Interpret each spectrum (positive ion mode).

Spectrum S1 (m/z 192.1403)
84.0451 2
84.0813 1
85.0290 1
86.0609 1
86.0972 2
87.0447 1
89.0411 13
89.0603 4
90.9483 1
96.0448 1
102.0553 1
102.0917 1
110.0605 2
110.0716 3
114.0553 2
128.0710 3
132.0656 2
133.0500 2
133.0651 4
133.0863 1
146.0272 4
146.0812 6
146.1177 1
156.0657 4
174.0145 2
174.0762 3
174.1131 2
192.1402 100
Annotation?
Fragments with one fitting formula: 110.0605 C6H8NO+, 86.0972 C5H12N+, 84.0451 C4H6NO+. Often a marker: 84.0451 (glutamate or glutamine fragment); isomers are possible. No formula scored well. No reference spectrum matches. Elutes at 23 s.

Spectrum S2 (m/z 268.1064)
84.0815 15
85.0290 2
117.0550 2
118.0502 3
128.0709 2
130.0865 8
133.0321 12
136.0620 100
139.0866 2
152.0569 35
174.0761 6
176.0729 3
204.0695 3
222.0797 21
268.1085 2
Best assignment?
Fragments with one fitting formula: 130.0865 C6H12NO2+, 84.0815 C5H10N+. Often a marker: 84.0815 (lysine or pipecolate immonium); isomers are possible. No formula scored well. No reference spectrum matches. Elutes at 25 s.

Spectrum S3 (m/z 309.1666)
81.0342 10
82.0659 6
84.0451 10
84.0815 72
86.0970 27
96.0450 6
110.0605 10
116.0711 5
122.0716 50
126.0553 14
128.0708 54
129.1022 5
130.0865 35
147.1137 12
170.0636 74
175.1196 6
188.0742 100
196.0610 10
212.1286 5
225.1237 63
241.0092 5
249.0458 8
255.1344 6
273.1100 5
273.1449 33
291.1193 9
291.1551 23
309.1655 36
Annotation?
Mass differences fit 2 H2O to 273.1449, C6H10O5 to 147.1137. Ion C12H25N2O7+, likely [M+H]+ of C12H24N2O7; structure open. Elutes at 21 s.
Ranked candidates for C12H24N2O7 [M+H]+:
- fructosyl-lysine, NC(CCCCNCC(=O)C(O)C(O)C(O)CO)C(=O)O: 0.34
- NCCCCC(NCC(=O)C(O)C(O)C(O)CO)C(=O)O: 0.06
- none of these: 0.60

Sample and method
Species: Mus musculus
MS platform: Q Exactive
Sample: time: day 82; material: feces; method: C18 reverse phase, positive ESI, Q Exactive; extract: methanol-water (4:1); health: healthy; treatment: iron-deficient diet
Project: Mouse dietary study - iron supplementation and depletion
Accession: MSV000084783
